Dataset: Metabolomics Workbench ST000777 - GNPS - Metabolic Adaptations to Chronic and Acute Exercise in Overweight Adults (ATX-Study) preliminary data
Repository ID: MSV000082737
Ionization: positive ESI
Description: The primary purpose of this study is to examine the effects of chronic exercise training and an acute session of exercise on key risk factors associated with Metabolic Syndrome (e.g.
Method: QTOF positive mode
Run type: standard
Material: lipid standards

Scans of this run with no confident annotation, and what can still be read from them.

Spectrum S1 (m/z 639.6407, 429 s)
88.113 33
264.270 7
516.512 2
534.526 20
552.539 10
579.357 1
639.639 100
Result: By mass alone: 88.113 C5H14N+. Tentative formulas, best first: C40H83N2O3+ (score 0.12, explains 64%). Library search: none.

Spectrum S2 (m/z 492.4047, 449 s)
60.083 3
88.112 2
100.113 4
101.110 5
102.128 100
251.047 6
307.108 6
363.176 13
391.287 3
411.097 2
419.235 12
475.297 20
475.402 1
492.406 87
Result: By mass alone: 102.128 C6H16N+. Tentative formulas, best first: C30H54NO4+ (score 0.38, explains 49%). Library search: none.

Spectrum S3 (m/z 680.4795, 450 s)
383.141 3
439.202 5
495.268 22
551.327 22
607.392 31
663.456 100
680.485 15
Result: [M+NH4]+ of C42H63O4P, probably Tris(2,4-di-tert-butylphenyl)phosphate, CC(C)(C)c1ccc(OP(=O)(Oc2ccc(C(C)(C)C)cc2C(C)(C)C)Oc2ccc(C(C)(C)C)cc2C(C)(C)C)c(C(C)(C)C)c1. Class: Organic phosphoric acids and derivatives. Confidence 0.73.
Assigned peaks: 439.202 C26H32O4P+ | 495.268 C30H40O4P+ | 551.327 C34H48O4P+ | 607.392 C38H56O4P+ (loss of C4H11N) | 663.456 C42H64O4P+ (loss of NH3) | 680.485 precursor
Structure candidates for C42H63O4P [M+NH4]+, most likely first: Tris(2,4-di-tert-butylphenyl)phosphate, CC(C)(C)c1ccc(OP(=O)(Oc2ccc(C(C)(C)C)cc2C(C)(C)C)Oc2ccc(C(C)(C)C)cc2C(C)(C)C)c(C(C)(C)C)c1 0.73 | tris(3,5-ditert-butylphenyl) phosphate, CC(C)(C)c1cc(OP(=O)(Oc2cc(C(C)(C)C)cc(C(C)(C)C)c2)Oc2cc(C(C)(C)C)cc(C(C)(C)C)c2)cc(C(C)(C)C)c1 0.04 | none of these 0.23

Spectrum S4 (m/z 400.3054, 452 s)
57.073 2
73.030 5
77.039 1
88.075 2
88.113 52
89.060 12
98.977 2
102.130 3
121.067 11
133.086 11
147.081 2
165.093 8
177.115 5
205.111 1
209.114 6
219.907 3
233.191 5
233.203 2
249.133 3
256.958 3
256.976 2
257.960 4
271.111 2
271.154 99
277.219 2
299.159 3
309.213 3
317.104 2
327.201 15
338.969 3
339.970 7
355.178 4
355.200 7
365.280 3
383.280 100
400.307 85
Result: Tentative composition C22H42NO5+. This scan alone may not settle the call. Confidence 0.79.
Assigned peaks: 73.030 C3H5O2+ | 271.154 C14H23O5+ | 383.280 C22H39O5+ (loss of NH3) | 400.307 precursor
Structure candidates for C22H38O5 [M+NH4]+, most likely first: Triton X-45(n=4), CC(C)(C)CC(C)(C)c1ccc(OCCOCCOCCOCCO)cc1 0.27 | none of these 0.73

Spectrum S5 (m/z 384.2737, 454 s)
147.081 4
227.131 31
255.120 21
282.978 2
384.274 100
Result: Tentative composition C21H38NO5+. This scan alone may not settle the call.

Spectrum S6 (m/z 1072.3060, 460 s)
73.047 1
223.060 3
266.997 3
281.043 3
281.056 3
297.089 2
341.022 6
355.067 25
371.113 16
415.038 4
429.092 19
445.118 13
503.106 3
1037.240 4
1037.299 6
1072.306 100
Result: Likely siloxane background ion. This scan alone may not settle the call. Confidence 0.93.

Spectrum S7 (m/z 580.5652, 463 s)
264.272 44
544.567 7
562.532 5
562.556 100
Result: Probably Cer 37:1;O2, C37H73NO3, as [M+H]+. Confidence 0.81.
Assigned peaks: 562.556 C37H72NO2+ (loss of H2O)

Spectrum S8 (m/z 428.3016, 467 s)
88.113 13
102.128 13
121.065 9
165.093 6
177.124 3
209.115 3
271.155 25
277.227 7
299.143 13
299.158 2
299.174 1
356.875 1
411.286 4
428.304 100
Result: By mass alone: 102.128 C6H16N+, 88.113 C5H14N+. Formula: undetermined. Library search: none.

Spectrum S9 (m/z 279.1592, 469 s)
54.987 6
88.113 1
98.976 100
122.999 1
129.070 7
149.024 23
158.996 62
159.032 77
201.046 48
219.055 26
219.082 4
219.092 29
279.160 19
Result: Likely calcium adduct ion: CaC10H27N2O4+. Confidence 0.73.

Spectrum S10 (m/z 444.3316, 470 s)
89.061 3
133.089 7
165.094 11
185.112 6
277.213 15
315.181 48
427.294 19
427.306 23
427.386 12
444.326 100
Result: Neutral losses: NH3 to 427.306. By mass alone: 89.061 C4H9O2+. Formula: undetermined. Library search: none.

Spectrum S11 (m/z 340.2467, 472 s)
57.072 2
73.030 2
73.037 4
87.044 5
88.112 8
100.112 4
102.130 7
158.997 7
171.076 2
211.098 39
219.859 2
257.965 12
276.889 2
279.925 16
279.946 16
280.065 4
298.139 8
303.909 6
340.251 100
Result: Tentative composition C19H34NO4+.

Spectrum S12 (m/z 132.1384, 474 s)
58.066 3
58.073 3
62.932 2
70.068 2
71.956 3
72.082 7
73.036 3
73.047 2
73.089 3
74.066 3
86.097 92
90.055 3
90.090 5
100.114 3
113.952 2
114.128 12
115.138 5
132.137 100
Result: Likely formula C7H17NO ([M+H]+, ion C7H18NO+). Class: Organonitrogen compounds. Confidence 0.89.
Assigned peaks: 86.097 C5H12N+ (loss of C2H6O) | 114.128 C7H16N+ (loss of H2O) | 132.137 precursor

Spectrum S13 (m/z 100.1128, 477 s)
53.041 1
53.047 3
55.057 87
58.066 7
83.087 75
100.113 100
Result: Composition C6H14N+; not identified further.

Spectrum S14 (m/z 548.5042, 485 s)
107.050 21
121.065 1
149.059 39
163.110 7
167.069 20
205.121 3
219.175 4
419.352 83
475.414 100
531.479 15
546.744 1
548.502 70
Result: [M+NH4]+ of C35H62O3; probably Irganox 1076, CCCCCCCCCCCCCCCCCCOC(=O)CCc1cc(C(C)(C)C)c(O)c(C(C)(C)C)c1 or a near isomer. Class: Fatty Acyls. Confidence 0.87.
Assigned peaks: 107.050 C7H7O+ | 149.059 C9H9O2+ | 167.069 C9H11O3+ | 219.175 C15H23O+ | 419.352 C27H47O3+ | 475.414 C31H55O3+ (loss of C4H11N) | 531.479 C35H63O3+ (loss of NH3) | 548.502 precursor
Structure candidates for C35H62O3 [M+NH4]+, most likely first: Irganox 1076, CCCCCCCCCCCCCCCCCCOC(=O)CCc1cc(C(C)(C)C)c(O)c(C(C)(C)C)c1 0.43 | octadecyl 3-(2,3-ditert-butyl-4-hydroxyphenyl)propanoate, CCCCCCCCCCCCCCCCCCOC(=O)CCc1ccc(O)c(C(C)(C)C)c1C(C)(C)C 0.03 | none of these 0.54

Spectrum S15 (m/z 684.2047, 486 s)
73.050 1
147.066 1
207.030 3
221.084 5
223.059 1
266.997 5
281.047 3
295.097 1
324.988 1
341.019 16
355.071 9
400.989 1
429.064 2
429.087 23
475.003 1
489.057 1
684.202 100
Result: Likely siloxane background ion. Confidence 0.95.
